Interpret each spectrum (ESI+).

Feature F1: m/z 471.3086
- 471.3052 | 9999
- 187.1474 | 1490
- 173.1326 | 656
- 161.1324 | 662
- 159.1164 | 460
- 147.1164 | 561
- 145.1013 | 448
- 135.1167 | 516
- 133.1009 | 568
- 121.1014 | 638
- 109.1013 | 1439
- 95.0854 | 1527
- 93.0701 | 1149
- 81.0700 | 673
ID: Tentative formulas, best first: C29H43O5+ (score 0.77, explains 100%); C22H48O8P+ (score 0.18, explains 100%). If C29H43O5+: assigned ions: 187.1474 C14H19+, 173.1326 C13H17+, 161.1324 C12H17+, 159.1164 C12H15+, 147.1164 C11H15+, 145.1013 C11H13+, 135.1167 C10H15+, 133.1009 C10H13+, 121.1014 C9H13+, 109.1013 C8H13+, 95.0854 C7H11+, 93.0701 C7H9+, 81.0700 C6H9+. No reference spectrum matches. Observed at 5.5 min.

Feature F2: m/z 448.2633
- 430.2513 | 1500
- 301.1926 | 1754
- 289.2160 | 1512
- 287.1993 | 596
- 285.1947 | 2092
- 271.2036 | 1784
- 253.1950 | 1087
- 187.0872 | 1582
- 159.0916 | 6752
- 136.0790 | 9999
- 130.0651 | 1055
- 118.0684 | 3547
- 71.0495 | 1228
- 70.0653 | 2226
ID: Low-mass fragments fit 159.0916 C10H11N2+, 130.0651 C9H8N+, 71.0495 C4H7O+, 70.0653 C4H8N+. Tentative formulas, best first: C24H38N3O3S+ (score 0.16, explains 95%). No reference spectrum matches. Observed at 5.4 min.

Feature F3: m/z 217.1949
- 217.1944 | 9999 [C16H25+ (precursor)]
- 199.1480 | 1109
- 171.1169 | 4484
- 161.1329 | 3803 [C12H17+]
- 157.1009 | 1256
- 147.1169 | 3425 [C11H15+]
- 135.1169 | 2079 [C10H15+]
- 133.1011 | 4257 [C10H13+]
- 121.1008 | 3996 [C9H13+]
- 119.0854 | 2275 [C9H11+]
- 107.0852 | 2649 [C8H11+]
- 105.0695 | 1376 [C8H9+]
- 95.0854 | 2700 [C7H11+]
- 93.0700 | 2080 [C7H9+]
ID: Ion formula C16H25+; adduct and structure open. Observed at 5.4 min.

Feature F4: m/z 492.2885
- 474.2784 | 646 [C26H40N3O3S+]
- 410.2788 | 353
- 345.2197 | 445
- 313.2268 | 891 [C20H29N2O+]
- 281.2230 | 703 [C16H29N2O2+]
- 187.0862 | 618 [C11H11N2O+]
- 170.0599 | 515
- 159.0916 | 3784 [C10H11N2+]
- 152.0739 | 9999 [C5H14NO2S+]
- 139.0867 | 316
- 135.0474 | 1048 [C5H11O2S+]
- 130.0648 | 723 [C9H8N+]
- 88.0757 | 684 [C4H10NO+]
- 60.0448 | 2724 [C2H6NO+]
ID: Tentative composition C26H42N3O4S+. Observed at 5.2 min.
Ranked candidates for C26H41N3O4S [M+H]+: CCCCCCCCCC(=O)NC(Cc1c[nH]c2ccccc12)C(=O)NC(CO)CCS(C)=O (in silico), p=0.17; none of these, p=0.83

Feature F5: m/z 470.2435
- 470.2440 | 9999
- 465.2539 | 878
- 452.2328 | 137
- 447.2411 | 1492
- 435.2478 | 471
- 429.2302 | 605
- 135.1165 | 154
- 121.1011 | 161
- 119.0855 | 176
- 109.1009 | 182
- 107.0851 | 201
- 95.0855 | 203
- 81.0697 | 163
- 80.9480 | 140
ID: Low-mass fragments fit 135.1165 C10H15+, 121.1011 C9H13+, 119.0855 C9H11+, 109.1009 C8H13+, 107.0851 C8H11+, 95.0855 C7H11+, 81.0697 C6H9+. No formula scored well. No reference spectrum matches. Observed at 5.4 min.

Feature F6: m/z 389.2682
- 371.2578 | 4340 [C24H35O3+]
- 353.2484 | 3352 [C24H33O2+]
- 335.2372 | 1516 [C24H31O+]
- 325.2522 | 9999 [C23H33O+]
- 307.2415 | 1863 [C23H31+]
- 213.1637 | 745 [C16H21+]
- 199.1478 | 1656 [C15H19+]
- 161.1321 | 1238 [C12H17+]
- 159.1167 | 1621 [C12H15+]
- 147.1169 | 6957 [C11H15+]
- 145.1011 | 3176 [C11H13+]
- 132.0654 | 2851
- 95.0854 | 1559 [C7H11+]
- 86.0600 | 1337
ID: Ion C24H37O4+, likely [M+H]+ of C24H36O4; structure open. Observed at 5.5 min.
Ranked candidates for C24H36O4 [M+H]+: 3,12-Diketocholanic acid, CC(CCC(=O)O)C1CCC2C3CCC4CC(=O)CCC4(C)C3CC(=O)C12C, p=0.63; 3,7-Diketocholanic acid, CC(CCC(=O)O)C1CCC2C3C(=O)CC4CC(=O)CCC4(C)C3CCC12C, p=0.04; none of these, p=0.33

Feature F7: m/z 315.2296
- 315.2304 | 9999 [C19H32NaO2+ (precursor)]
- 240.8744 | 1933
- 135.1167 | 1964 [C10H15+]
- 131.1751 | 1533
- 119.0857 | 1562 [C9H11+]
- 89.0955 | 1443 [C5H13O+]
- 83.0489 | 1483 [C5H7O+]
- 81.0701 | 1869 [C6H9+]
- 80.0748 | 1767
- 61.9859 | 1240
ID: Tentative composition C19H32NaO2+. A better scan would help confirm this. Observed at 5.4 min.

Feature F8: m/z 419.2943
- 419.2915 | 9999 [C29H39O2+ (precursor)]
- 355.2237 | 4367
- 323.1954 | 2401
- 199.1480 | 2492 [C15H19+]
- 187.1479 | 5620 [C14H19+]
- 185.1326 | 4448 [C14H17+]
- 183.1167 | 2737 [C14H15+]
- 173.1316 | 3376 [C13H17+]
- 171.1167 | 2319 [C13H15+]
- 159.1171 | 2469 [C12H15+]
- 145.1011 | 3957 [C11H13+]
- 119.0855 | 2741 [C9H11+]
- 95.0856 | 2519 [C7H11+]
- 62.9821 | 7978
ID: Ion formula C29H39O2+; adduct and structure open. Observed at 5.4 min.

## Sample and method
Organism or sample type: Mus musculus
Instrument: Q Exactive
Latitude and longitude as deposited: 42.06 N, 87.67 W
Material: stool
Sleep: ad libitum
Method: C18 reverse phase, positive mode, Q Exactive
Extract: methanol-water (1:1)
Treatment: MV
Time: surgery
Strain: C57BL/6N
Project: ONR Primary - Stool
